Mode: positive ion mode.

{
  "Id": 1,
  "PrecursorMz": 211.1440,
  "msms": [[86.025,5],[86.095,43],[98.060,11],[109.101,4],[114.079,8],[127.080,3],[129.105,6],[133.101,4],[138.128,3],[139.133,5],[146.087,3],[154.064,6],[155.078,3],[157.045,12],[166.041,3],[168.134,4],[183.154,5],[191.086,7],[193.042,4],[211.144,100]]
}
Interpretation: Tentative composition C11H19N2O2+. RT 4.7 min.
Fragment ions: 86.025 = C3H4NO2+ (loss of C8H15N) | 86.095 = C5H12N+ (loss of C6H7NO2) | 98.060 = C5H8NO+ (loss of C6H11NO) | 109.101 = C8H13+ (loss of C3H6N2O2) | 133.101 = C10H13+ (loss of CH6N2O2) | 138.128 = C9H16N+ (loss of C2H3NO2) | 211.144 = precursor

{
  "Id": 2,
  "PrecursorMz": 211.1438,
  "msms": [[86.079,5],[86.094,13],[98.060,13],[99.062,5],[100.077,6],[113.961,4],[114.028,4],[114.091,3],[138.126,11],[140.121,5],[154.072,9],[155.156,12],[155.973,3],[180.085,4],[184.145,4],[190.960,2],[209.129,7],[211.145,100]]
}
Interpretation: Tentative composition C11H19N2O2+. RT 4.6 min.

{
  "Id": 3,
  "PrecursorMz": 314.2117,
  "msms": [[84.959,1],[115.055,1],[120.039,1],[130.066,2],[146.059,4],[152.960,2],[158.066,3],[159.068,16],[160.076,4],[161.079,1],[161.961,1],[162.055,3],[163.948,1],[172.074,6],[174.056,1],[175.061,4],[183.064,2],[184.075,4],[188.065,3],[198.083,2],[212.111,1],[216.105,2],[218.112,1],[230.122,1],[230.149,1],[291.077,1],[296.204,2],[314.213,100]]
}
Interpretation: Likely formula C20H27NO2 ([M+H]+, ion C20H28NO2+). RT 4.5 min.
Fragment ions: 115.055 = C9H7+ (loss of C11H21NO2) | 130.066 = C9H8N+ (loss of C11H20O2) | 146.059 = C9H8NO+ (loss of C11H20O) | 160.076 = C10H10NO+ (loss of C10H18O) | 162.055 = C9H8NO2+ (loss of C11H20) | 172.074 = C11H10NO+ (loss of C9H18O) | 174.056 = C10H8NO2+ (loss of C10H20) | 184.075 = C12H10NO+ (loss of C8H18O) | 314.213 = precursor

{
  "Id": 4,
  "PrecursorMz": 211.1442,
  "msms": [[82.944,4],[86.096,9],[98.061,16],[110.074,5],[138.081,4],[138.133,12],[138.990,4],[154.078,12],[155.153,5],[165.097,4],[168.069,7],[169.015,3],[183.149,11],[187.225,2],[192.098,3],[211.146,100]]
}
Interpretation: Likely formula C11H18N2O2 ([M+H]+, ion C11H19N2O2+). RT 4.7 min.

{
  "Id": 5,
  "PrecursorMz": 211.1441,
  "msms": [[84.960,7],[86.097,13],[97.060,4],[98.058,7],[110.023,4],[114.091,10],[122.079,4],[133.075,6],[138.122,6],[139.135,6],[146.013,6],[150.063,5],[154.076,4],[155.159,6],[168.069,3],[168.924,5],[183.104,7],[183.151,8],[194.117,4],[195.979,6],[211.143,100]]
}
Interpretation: [M+H]+ of C11H18N2O2; a weak lead is Cyclo(proline-leucine), CC(C)CC1NC(=O)C2CCCN2C1=O or something close to it. RT 4.4 min.

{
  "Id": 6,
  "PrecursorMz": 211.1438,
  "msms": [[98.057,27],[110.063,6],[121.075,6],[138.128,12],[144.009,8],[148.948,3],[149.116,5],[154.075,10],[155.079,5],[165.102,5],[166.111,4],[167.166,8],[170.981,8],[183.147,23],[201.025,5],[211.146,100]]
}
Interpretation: Mass differences fit CO to 183.147, C2H6O to 165.102. Small ions: 138.128 C9H16N+. Formula: undetermined. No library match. RT 4.7 min.

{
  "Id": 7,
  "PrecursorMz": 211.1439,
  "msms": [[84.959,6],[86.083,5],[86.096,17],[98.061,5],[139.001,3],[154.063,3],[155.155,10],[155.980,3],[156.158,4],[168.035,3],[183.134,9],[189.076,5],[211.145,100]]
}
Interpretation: Likely formula C11H18N2O2 ([M+H]+, ion C11H19N2O2+). Likely class: Carboxylic acids and derivatives. A better scan would help confirm this. RT 4.6 min.
Structure candidates for C11H18N2O2 [M+H]+, most likely first: Cyclo(proline-leucine), CC(C)CC1NC(=O)C2CCCN2C1=O, p=28% | CCCCC1NC(=O)C2CCCN2C1=O, p=4% | none of these, p=68%
Fragment ions: 86.096 = C5H12N+ (loss of C6H7NO2) | 98.061 = C5H8NO+ (loss of C6H11NO) | 155.155 = C9H19N2+ (loss of C2O2) | 211.145 = precursor

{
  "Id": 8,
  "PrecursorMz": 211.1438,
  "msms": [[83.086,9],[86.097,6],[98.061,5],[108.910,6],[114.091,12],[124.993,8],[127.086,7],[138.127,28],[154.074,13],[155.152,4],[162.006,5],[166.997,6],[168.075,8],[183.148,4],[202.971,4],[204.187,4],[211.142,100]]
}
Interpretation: [M+H]+ of C11H18N2O2; a weak lead is Cyclo(proline-leucine), CC(C)CC1NC(=O)C2CCCN2C1=O or something close to it. Likely class: Carboxylic acids and derivatives. RT 4.6 min.
Structure candidates for C11H18N2O2 [M+H]+, most likely first: Cyclo(proline-leucine), CC(C)CC1NC(=O)C2CCCN2C1=O, p=43% | CCCCC1NC(=O)C2CCCN2C1=O, p=6% | none of these, p=51%
Fragment ions: 83.086 = C6H11+ (loss of C5H8N2O2) | 86.097 = C5H12N+ (loss of C6H7NO2) | 98.061 = C5H8NO+ (loss of C6H11NO) | 114.091 = C6H12NO+ (loss of C5H7NO) | 127.086 = C6H11N2O+ (loss of C5H8O) | 138.127 = C9H16N+ (loss of C2H3NO2) | 155.152 = C9H19N2+ (loss of C2O2) | 183.148 = C10H19N2O+ (loss of CO) | 211.142 = precursor

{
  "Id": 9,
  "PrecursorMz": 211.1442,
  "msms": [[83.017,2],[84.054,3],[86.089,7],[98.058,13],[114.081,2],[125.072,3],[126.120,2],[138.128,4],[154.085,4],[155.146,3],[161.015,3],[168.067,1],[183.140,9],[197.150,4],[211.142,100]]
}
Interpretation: The ion is C11H19N2O2+. A better scan would help confirm this. RT 4.5 min.

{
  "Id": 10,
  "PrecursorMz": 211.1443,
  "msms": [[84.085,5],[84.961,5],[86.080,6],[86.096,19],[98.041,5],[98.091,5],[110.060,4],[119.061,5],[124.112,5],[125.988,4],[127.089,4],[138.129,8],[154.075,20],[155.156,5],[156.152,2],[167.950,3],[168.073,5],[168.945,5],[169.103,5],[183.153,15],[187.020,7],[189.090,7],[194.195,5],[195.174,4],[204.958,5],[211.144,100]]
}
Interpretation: Tentative composition C11H19N2O2+. RT 4.7 min.

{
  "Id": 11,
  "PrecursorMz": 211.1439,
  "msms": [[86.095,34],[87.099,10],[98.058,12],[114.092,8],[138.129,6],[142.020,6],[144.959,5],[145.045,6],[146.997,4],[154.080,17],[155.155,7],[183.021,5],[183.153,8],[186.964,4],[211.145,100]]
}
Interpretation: [M+H]+ of C11H18N2O2; a weak lead is Cyclo(proline-leucine), CC(C)CC1NC(=O)C2CCCN2C1=O or something close to it. RT 4.8 min.
Structure candidates for C11H18N2O2 [M+H]+, most likely first: Cyclo(proline-leucine), CC(C)CC1NC(=O)C2CCCN2C1=O, p=43% | CCCCC1NC(=O)C2CCCN2C1=O, p=7% | none of these, p=50%
Fragment ions: 86.095 = C5H12N+ (loss of C6H7NO2) | 98.058 = C5H8NO+ (loss of C6H11NO) | 114.092 = C6H12NO+ (loss of C5H7NO) | 138.129 = C9H16N+ (loss of C2H3NO2) | 155.155 = C9H19N2+ (loss of C2O2) | 211.145 = precursor

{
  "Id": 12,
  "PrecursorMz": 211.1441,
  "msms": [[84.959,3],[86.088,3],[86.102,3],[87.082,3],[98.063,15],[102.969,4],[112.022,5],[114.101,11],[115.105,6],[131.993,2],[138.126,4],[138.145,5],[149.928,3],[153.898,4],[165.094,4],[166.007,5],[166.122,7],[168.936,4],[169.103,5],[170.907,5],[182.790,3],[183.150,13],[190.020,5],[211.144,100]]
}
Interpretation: The ion is C11H19N2O2+. A better scan would help confirm this. RT 4.3 min.

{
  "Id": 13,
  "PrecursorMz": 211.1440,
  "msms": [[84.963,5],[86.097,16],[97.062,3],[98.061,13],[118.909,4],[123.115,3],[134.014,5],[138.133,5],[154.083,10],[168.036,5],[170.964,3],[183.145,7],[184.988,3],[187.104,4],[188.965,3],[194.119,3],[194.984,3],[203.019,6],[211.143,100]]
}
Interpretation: Likely formula C11H18N2O2 ([M+H]+, ion C11H19N2O2+). RT 4.4 min.

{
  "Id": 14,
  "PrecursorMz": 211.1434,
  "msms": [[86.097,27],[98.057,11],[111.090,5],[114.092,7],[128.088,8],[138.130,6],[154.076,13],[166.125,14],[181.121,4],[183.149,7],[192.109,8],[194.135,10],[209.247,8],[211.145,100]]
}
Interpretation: [M+H]+ of C11H18N2O2; a weak lead is Cyclo(proline-leucine), CC(C)CC1NC(=O)C2CCCN2C1=O or something close to it. RT 4.5 min.

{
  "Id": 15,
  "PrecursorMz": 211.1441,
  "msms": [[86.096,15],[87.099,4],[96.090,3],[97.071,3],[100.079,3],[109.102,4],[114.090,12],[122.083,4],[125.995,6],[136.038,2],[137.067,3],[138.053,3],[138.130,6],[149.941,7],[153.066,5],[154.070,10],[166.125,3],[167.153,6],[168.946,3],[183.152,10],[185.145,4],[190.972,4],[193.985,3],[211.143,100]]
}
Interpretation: Likely formula C11H18N2O2 ([M+H]+, ion C11H19N2O2+). RT 4.5 min.

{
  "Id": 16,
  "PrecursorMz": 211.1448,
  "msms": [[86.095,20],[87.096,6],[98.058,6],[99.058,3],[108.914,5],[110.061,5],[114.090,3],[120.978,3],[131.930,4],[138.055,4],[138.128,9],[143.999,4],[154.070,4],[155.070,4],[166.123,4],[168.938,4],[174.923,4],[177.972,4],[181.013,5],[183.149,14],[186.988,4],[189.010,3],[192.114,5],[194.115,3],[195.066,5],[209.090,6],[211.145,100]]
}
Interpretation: Likely formula C11H18N2O2 ([M+H]+, ion C11H19N2O2+). RT 4.6 min.

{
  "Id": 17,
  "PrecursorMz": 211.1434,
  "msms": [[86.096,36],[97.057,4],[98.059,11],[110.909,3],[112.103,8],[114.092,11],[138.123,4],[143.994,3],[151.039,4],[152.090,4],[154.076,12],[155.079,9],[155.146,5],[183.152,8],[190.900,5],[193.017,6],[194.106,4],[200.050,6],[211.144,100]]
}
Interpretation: [M+H]+ of C11H18N2O2; a weak lead is Cyclo(proline-leucine), CC(C)CC1NC(=O)C2CCCN2C1=O or something close to it. RT 4.6 min.

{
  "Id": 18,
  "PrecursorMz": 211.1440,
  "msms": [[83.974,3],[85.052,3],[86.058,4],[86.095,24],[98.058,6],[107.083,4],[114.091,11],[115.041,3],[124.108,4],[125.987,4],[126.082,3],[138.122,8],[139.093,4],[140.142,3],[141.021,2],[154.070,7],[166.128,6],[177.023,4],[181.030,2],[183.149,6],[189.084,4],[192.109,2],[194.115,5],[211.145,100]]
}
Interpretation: [M+H]+ of C11H18N2O2; a weak lead is Cyclo(proline-leucine), CC(C)CC1NC(=O)C2CCCN2C1=O or something close to it. RT 4.8 min.

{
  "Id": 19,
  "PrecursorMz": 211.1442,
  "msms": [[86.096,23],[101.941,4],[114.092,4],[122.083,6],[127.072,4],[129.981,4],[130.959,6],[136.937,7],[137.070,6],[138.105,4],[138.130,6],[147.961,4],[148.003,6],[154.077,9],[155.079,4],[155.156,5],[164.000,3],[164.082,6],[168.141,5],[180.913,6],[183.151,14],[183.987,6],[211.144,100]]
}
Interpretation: Likely formula C11H18N2O2 ([M+H]+, ion C11H19N2O2+). RT 4.4 min.

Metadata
Study organism: Escherichia coli
MS platform: maXis 4G
Sample: medium: tryptic soy broth; material: culture supernatant; extract: solid-phase extraction, methanol eluate
Title: AMG Bloom Attack
Keywords: bacteria, cultures, bloom
